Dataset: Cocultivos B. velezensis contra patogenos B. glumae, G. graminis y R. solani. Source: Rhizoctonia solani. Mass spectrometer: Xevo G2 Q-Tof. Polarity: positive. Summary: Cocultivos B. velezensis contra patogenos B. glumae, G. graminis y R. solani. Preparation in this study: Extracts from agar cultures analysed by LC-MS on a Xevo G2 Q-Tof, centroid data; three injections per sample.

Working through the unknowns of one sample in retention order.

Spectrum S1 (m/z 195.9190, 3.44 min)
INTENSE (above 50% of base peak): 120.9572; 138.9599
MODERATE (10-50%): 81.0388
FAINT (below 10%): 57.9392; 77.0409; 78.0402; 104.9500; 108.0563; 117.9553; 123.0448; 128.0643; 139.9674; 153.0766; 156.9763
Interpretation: Reads as inorganic or metal-containing ion. This scan alone may not settle the call. (p = 0.78)

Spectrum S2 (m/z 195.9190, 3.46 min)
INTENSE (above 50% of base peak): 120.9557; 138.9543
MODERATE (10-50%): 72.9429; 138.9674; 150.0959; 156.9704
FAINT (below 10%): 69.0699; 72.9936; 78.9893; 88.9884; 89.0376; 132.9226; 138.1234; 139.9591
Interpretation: Reads as inorganic or metal-containing ion. This scan alone may not settle the call. (p = 0.78)

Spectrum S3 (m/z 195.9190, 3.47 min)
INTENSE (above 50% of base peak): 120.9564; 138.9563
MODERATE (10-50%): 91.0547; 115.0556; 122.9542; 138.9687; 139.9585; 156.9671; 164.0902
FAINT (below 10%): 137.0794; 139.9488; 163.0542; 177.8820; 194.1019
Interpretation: Reads as inorganic or metal-containing ion. This scan alone may not settle the call. (p = 0.78)

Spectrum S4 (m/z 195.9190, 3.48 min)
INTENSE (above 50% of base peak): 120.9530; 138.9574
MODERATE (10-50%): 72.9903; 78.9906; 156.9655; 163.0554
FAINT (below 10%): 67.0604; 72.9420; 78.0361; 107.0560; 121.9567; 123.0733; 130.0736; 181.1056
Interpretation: Reads as inorganic or metal-containing ion. This scan alone may not settle the call. (p = 0.78)

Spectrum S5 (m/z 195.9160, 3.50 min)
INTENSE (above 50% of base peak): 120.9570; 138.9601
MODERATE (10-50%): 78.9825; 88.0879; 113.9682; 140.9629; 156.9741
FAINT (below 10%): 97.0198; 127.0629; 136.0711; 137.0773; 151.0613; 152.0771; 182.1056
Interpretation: Reads as inorganic or metal-containing ion. This scan alone may not settle the call. (p = 0.78)

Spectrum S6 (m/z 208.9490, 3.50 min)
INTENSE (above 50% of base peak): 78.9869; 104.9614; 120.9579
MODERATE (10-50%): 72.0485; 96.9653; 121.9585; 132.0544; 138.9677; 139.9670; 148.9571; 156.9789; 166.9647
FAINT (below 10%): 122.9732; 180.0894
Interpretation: Reads as inorganic or metal-containing ion. (p = 0.80)

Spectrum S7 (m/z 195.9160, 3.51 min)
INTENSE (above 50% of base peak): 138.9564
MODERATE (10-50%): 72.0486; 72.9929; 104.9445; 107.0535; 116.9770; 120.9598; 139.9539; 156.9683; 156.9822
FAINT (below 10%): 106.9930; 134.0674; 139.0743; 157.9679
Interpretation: Reads as inorganic or metal-containing ion. This scan alone may not settle the call. (p = 0.78)

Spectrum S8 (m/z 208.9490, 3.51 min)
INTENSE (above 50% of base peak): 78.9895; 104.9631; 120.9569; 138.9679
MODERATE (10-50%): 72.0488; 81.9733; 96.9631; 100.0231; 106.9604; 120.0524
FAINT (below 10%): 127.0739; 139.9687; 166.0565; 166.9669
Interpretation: Reads as inorganic or metal-containing ion. (p = 0.80)

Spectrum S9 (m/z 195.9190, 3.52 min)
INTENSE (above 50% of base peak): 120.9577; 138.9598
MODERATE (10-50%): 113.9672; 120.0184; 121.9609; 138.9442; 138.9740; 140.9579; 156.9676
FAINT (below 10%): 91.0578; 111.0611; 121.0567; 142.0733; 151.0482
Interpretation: Reads as inorganic or metal-containing ion. (p = 0.65)

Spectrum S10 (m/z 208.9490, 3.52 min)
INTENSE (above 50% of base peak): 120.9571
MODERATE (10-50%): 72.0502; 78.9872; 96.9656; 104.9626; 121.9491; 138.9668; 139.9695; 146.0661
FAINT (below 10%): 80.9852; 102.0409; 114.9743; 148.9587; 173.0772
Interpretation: Reads as inorganic or metal-containing ion. (p = 0.80)

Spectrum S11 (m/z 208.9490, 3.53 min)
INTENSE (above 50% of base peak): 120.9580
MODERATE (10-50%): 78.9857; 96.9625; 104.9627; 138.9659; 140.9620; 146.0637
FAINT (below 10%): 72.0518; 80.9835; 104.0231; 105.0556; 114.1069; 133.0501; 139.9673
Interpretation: Reads as inorganic or metal-containing ion. (p = 0.80)

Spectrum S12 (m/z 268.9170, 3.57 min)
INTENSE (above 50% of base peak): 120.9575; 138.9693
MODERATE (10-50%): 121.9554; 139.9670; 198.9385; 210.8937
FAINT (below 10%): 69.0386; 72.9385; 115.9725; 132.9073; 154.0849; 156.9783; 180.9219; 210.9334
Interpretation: Reads as inorganic or metal-containing ion. (p = 0.65)

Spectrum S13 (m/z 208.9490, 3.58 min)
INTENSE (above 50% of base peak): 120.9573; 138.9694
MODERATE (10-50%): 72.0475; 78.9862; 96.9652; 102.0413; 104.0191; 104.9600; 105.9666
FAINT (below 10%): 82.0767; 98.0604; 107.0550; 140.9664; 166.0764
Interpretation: Reads as inorganic or metal-containing ion. (p = 0.80)

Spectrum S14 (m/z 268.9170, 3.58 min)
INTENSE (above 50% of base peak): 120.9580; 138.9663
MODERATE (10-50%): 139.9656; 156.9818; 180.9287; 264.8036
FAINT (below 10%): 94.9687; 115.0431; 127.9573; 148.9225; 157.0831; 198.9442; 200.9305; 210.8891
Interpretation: Reads as inorganic or metal-containing ion. (p = 0.65)

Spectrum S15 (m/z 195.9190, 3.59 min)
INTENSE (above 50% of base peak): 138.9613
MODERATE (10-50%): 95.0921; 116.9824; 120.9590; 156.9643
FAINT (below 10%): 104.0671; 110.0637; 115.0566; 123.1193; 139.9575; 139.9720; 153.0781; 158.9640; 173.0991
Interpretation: Reads as inorganic or metal-containing ion. (p = 0.65)

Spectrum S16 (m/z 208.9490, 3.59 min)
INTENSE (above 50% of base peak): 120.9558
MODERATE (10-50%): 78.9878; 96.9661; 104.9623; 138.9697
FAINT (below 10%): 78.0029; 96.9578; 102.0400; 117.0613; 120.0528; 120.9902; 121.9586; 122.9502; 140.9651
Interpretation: Reads as inorganic or metal-containing ion. (p = 0.80)

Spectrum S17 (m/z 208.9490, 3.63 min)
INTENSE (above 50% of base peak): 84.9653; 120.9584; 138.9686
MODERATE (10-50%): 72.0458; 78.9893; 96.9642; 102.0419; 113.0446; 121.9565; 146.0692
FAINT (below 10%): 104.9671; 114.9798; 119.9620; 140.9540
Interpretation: Reads as inorganic or metal-containing ion. (p = 0.65)

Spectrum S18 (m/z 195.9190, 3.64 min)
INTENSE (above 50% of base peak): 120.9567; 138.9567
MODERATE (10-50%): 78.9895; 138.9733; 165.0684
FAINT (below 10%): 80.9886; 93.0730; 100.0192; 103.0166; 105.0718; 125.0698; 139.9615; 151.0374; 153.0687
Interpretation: Reads as inorganic or metal-containing ion. This scan alone may not settle the call. (p = 0.78)

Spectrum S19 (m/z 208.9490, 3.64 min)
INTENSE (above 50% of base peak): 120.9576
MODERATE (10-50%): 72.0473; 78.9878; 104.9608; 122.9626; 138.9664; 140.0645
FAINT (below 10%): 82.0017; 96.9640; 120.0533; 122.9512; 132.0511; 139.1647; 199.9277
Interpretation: Reads as inorganic or metal-containing ion. (p = 0.80)

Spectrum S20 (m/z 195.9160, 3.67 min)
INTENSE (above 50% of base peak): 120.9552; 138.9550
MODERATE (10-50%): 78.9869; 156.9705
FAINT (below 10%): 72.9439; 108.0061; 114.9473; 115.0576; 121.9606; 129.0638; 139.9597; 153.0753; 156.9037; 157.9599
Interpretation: Reads as inorganic or metal-containing ion. This scan alone may not settle the call. (p = 0.78)

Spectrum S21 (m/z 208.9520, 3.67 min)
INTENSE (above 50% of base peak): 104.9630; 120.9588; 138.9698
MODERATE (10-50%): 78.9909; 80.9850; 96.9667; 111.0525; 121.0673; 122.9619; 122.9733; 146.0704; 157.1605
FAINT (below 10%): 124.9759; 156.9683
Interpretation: No annotation.

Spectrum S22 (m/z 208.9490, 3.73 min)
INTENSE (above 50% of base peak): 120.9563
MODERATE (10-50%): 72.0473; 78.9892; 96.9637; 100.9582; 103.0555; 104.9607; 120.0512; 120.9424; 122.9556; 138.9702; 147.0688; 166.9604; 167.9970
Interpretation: Reads as inorganic or metal-containing ion. This scan alone may not settle the call. (p = 0.78)

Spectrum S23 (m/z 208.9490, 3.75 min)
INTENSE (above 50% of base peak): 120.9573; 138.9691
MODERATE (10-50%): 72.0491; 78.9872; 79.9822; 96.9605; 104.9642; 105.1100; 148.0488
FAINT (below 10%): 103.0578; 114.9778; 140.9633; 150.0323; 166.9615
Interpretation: Reads as inorganic or metal-containing ion. This scan alone may not settle the call. (p = 0.78)

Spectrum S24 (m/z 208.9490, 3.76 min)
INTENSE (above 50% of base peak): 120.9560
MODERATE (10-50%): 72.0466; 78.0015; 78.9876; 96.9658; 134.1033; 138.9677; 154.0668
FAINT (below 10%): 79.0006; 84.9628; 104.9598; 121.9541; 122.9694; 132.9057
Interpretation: Reads as inorganic or metal-containing ion. This scan alone may not settle the call. (p = 0.78)

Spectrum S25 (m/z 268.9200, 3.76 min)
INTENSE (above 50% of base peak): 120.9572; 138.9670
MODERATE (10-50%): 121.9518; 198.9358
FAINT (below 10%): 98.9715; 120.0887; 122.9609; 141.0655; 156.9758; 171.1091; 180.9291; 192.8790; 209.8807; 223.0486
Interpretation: Reads as inorganic or metal-containing ion. (p = 0.65)

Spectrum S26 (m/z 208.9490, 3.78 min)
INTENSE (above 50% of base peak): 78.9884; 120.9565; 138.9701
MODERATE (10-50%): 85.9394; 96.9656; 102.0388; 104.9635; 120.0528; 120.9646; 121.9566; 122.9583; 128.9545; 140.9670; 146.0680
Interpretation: Reads as inorganic or metal-containing ion. This scan alone may not settle the call. (p = 0.78)

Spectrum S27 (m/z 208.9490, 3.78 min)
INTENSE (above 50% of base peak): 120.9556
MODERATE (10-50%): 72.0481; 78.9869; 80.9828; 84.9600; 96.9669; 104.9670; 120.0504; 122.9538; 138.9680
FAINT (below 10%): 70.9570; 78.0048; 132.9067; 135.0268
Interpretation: Reads as inorganic or metal-containing ion. (p = 0.80)

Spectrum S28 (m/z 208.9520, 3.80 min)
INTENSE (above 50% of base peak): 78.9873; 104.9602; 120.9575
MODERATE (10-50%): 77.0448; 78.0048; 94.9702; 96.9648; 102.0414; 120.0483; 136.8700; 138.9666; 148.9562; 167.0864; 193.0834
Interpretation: Not annotated.

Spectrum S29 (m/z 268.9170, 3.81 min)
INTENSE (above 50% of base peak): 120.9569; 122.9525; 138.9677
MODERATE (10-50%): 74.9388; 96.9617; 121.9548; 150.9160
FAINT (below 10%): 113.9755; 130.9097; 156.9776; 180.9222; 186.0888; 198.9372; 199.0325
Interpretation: Reads as inorganic or metal-containing ion. (p = 0.65)
